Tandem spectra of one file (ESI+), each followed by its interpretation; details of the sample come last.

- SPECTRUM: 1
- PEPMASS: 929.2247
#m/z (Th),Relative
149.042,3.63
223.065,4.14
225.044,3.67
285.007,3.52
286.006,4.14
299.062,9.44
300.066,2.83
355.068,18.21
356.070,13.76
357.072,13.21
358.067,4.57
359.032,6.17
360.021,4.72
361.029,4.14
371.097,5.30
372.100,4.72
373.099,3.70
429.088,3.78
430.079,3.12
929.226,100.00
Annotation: Likely siloxane background ion. Retention 681 s.

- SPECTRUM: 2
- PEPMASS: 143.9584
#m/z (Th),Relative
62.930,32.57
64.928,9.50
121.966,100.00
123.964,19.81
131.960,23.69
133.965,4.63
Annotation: Likely inorganic or metal-containing ion. Retention 753 s.

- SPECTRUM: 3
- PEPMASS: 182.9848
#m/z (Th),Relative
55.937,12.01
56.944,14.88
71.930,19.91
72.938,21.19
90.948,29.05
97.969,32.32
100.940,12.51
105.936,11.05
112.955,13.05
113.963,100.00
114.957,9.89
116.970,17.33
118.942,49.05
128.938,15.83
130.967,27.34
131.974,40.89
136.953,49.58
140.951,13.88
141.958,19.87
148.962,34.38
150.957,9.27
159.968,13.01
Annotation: Likely inorganic or metal-containing ion. Retention 802 s.

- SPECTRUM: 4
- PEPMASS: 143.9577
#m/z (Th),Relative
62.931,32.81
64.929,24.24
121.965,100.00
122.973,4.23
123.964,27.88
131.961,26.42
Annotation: Likely inorganic or metal-containing ion. Retention 740 s.

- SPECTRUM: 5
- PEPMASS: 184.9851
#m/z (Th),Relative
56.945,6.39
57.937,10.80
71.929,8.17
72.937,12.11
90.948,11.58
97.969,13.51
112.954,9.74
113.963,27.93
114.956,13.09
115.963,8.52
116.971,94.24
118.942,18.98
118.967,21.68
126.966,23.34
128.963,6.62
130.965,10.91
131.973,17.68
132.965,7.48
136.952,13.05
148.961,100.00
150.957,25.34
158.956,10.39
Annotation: Likely inorganic or metal-containing ion. Retention 796 s.

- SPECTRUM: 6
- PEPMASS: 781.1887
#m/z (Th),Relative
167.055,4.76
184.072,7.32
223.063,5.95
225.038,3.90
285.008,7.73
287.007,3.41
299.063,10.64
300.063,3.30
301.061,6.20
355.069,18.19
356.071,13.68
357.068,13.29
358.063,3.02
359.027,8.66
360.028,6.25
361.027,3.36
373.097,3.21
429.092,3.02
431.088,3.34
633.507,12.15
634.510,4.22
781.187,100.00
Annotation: Likely siloxane background ion. A better scan would help confirm this. Retention 629 s.

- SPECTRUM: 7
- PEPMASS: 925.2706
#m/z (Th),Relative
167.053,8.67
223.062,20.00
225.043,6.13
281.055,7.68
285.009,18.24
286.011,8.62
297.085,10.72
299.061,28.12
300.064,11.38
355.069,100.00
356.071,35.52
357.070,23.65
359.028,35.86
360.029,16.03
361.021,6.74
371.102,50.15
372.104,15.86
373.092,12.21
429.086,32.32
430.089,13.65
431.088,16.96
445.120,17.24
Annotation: Likely siloxane background ion. Retention 682 s.

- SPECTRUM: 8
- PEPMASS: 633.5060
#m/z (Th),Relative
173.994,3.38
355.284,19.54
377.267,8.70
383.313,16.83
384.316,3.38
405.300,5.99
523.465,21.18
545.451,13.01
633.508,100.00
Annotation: The ion is C37H70NaO6+. Retention 624 s.

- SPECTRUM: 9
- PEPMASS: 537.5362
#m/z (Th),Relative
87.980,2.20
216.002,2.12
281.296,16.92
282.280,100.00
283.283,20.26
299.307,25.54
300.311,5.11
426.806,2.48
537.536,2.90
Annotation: Tentatively N-[2-(hexadecanoylamino)ethyl]hexadecanamide, CCCCCCCCCCCCCCCC(=O)NCCNC(=O)CCCCCCCCCCCCCCC or a related isomer (C34H68N2O2, [M+H]+). Retention 716 s.
Candidates for C34H68N2O2 [M+H]+, with the chance of each: N-[2-(hexadecanoylamino)ethyl]hexadecanamide, CCCCCCCCCCCCCCCC(=O)NCCNC(=O)CCCCCCCCCCCCCCC (0.68); something else (0.32)
Annotated peaks: m/z 537.536 C34H69N2O2+ (precursor); m/z 299.307 C18H39N2O+; m/z 282.280 C18H36NO+; m/z 281.296 C18H37N2+

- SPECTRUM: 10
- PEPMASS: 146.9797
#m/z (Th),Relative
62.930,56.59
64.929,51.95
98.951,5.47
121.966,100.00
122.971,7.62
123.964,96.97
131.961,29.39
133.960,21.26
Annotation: Likely inorganic or metal-containing ion. Retention 786 s.

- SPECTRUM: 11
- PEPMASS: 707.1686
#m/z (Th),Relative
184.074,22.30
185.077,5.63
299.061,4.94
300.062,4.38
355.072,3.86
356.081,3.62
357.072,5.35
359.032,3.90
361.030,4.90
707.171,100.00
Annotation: Likely siloxane background ion. A better scan would help confirm this. Retention 598 s.

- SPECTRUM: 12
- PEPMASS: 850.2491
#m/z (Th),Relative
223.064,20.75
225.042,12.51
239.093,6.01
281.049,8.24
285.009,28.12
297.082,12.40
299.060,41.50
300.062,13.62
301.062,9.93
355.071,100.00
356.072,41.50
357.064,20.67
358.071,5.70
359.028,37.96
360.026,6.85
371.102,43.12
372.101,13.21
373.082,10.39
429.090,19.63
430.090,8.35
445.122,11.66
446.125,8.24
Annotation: Likely siloxane background ion. Retention 654 s.

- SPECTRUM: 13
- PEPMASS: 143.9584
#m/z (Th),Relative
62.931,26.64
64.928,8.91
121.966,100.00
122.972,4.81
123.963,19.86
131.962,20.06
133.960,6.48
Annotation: Likely inorganic or metal-containing ion. Retention 772 s.

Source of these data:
Mass spectrometer: maXis
Sample metadata: run type: blank; method: C18 reverse phase, positive ESI, maXis Impact
Study: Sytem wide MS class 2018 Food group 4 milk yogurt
